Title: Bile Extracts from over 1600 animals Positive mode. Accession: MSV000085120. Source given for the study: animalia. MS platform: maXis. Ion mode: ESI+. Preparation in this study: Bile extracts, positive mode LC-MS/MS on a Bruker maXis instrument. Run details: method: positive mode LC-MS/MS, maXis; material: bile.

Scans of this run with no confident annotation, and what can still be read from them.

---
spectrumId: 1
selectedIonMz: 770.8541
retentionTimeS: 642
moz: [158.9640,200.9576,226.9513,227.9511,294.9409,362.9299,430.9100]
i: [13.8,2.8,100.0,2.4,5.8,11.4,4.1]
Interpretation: Probably not a sample metabolite as such: salt cluster ion, C11H7O18F6Na10+. Confidence 0.90.

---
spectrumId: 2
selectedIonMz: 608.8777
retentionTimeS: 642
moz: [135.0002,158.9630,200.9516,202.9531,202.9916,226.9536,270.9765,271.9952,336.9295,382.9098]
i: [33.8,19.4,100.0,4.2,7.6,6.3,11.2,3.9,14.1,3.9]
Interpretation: Reads as inorganic or metal-containing ion. Confidence 0.80.

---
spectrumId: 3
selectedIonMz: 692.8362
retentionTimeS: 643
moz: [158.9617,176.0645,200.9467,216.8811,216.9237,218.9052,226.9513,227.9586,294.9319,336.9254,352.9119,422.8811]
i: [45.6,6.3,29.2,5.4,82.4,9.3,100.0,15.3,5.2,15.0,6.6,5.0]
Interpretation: Reads as inorganic or metal-containing ion. Confidence 0.80.

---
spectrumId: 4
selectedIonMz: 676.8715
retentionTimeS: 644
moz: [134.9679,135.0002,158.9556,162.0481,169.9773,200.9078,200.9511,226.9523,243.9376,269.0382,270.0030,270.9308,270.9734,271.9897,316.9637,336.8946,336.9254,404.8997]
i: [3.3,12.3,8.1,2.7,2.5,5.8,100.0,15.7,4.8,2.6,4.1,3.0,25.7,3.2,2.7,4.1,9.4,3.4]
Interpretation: Reads as inorganic or metal-containing ion. Confidence 0.80.

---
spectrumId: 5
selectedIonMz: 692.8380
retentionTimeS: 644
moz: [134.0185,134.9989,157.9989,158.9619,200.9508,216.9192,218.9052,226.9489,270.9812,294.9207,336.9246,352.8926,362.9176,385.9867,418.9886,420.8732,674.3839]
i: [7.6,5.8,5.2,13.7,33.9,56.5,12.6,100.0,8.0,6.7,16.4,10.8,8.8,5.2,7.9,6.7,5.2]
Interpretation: Reads as inorganic or metal-containing ion. Confidence 0.80.

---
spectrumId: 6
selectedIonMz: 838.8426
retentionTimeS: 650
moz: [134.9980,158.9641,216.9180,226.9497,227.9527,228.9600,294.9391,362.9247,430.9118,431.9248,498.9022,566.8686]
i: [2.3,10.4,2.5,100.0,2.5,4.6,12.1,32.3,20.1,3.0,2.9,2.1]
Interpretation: Probably not a sample metabolite as such: salt cluster ion, C12H8O20F6Na11+. Confidence 0.89.

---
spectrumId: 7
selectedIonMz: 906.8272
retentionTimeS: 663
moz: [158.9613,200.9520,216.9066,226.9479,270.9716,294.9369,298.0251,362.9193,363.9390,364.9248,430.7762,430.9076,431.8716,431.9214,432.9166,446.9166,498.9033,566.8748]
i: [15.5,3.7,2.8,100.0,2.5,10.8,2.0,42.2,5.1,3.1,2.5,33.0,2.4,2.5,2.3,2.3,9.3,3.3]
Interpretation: Probably not a sample metabolite as such: salt cluster ion, C13H13O26Na14+. Confidence 0.90.

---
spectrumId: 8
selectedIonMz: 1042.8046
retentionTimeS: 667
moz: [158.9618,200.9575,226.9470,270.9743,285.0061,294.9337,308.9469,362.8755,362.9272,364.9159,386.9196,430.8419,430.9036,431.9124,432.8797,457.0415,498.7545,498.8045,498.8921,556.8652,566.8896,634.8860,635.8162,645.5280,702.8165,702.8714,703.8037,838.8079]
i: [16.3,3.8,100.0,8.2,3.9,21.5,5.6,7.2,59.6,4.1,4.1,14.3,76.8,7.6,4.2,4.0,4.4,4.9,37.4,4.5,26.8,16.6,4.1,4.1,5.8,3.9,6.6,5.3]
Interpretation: Probably not a sample metabolite as such: salt cluster ion, C15H13O28F3Na15+. Confidence 0.70.

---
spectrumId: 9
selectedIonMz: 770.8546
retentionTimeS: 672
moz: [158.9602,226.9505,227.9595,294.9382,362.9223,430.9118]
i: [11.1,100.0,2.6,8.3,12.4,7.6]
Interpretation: Probably not a sample metabolite as such: salt cluster ion, C11H7O18F6Na10+. This scan alone may not settle the call. Confidence 0.88.

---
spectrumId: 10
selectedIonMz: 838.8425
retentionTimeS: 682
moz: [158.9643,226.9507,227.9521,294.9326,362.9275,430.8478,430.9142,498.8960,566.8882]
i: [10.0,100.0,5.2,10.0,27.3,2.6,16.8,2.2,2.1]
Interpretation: Probably not a sample metabolite as such: salt cluster ion, C12H8O20F6Na11+. Confidence 0.89.

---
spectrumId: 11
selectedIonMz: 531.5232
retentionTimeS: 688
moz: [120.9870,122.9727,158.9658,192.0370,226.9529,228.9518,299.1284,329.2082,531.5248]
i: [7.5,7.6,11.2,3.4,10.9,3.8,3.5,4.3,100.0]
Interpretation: Ion formula probably C33H68N2NaO+. This ion alone may not settle the call.

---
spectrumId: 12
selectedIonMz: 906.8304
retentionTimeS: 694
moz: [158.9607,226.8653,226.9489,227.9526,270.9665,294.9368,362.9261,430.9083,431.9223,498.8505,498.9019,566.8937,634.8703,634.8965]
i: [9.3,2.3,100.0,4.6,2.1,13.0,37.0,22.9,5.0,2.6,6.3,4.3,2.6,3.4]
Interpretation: Probably not a sample metabolite as such: salt cluster ion, C13H13O26Na14+. This scan alone may not settle the call. Confidence 0.83.

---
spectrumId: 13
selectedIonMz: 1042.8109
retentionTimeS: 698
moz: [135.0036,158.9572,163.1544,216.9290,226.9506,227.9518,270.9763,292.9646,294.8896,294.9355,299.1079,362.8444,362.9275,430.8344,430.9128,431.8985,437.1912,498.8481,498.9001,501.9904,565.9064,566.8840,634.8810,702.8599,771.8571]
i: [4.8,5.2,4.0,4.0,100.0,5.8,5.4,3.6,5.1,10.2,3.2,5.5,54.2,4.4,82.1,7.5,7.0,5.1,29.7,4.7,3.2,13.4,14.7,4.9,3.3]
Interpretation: Probably not a sample metabolite as such: salt cluster ion, C15H11O26F6Na14+. Confidence 0.94.

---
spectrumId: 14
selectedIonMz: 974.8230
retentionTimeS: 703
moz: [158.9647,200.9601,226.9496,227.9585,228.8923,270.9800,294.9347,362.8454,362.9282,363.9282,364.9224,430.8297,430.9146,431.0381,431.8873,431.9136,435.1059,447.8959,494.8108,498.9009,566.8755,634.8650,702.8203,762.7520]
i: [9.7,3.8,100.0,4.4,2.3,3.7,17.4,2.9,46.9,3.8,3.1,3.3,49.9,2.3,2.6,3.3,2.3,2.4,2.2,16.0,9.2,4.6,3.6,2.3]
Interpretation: Probably not a sample metabolite as such: salt cluster ion, C14H14O28Na15+. Confidence 0.65.

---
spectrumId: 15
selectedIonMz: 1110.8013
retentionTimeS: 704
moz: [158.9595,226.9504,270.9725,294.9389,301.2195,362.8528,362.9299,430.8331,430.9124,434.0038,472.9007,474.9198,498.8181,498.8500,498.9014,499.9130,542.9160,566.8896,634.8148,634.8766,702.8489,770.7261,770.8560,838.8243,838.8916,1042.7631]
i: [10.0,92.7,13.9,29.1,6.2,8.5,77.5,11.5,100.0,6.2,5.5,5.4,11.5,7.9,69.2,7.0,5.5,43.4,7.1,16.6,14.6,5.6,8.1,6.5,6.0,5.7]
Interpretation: Probably not a sample metabolite as such: salt cluster ion, C16H12O28F6Na15+. Confidence 0.90.

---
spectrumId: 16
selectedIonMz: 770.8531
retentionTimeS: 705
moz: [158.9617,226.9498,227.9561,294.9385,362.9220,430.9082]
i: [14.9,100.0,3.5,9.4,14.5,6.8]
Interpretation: Probably not a sample metabolite as such: salt cluster ion, C11H7O18F6Na10+. This scan alone may not settle the call. Confidence 0.82.

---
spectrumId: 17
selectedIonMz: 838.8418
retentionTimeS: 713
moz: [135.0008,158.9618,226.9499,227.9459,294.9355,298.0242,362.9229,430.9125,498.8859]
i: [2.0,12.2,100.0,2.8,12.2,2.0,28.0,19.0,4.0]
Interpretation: Probably not a sample metabolite as such: salt cluster ion, C12H8O20F6Na11+. Confidence 0.89.

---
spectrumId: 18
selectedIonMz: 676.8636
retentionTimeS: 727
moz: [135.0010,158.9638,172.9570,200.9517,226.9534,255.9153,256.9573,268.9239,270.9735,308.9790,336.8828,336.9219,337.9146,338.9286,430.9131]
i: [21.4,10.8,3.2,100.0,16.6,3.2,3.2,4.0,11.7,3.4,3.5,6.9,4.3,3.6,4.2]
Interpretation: Reads as inorganic or metal-containing ion. Confidence 0.80.

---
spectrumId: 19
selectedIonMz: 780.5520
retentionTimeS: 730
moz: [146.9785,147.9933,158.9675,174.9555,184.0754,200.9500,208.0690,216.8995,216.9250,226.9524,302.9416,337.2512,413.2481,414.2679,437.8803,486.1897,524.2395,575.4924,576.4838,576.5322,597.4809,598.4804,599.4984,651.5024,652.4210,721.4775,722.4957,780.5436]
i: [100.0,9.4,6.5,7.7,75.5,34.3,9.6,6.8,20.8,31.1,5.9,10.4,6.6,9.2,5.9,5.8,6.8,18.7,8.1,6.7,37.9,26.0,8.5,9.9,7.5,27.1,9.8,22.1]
ann: [null,null,"CH4O7P+",null,"C12H10NO+",null,null,null,null,null,null,null,null,null,null,null,null,null,null,"C37H70NO3+",null,null,null,"C42H67O5+",null,"C41H70O8P+ (loss of C3H9N)",null,"precursor"]
Interpretation: Ion formula probably C44H79NO8P+. Likely class: Glycerophospholipids. Confidence 0.76.

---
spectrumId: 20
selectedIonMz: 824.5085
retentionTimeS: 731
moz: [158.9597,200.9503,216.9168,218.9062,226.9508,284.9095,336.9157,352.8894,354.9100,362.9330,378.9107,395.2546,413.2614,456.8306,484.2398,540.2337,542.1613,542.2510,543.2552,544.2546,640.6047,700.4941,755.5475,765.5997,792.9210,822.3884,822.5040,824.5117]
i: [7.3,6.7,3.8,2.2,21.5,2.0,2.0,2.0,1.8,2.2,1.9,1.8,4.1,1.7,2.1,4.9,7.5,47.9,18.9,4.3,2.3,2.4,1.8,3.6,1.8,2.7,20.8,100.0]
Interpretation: Ion formula probably C46H76NNaO8P+. This ion alone may not settle the call.

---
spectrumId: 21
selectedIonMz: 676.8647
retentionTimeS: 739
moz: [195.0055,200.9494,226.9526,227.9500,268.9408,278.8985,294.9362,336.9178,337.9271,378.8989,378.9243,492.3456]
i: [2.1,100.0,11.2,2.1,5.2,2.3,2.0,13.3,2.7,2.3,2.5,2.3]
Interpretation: Reads as inorganic or metal-containing ion. Confidence 0.80.
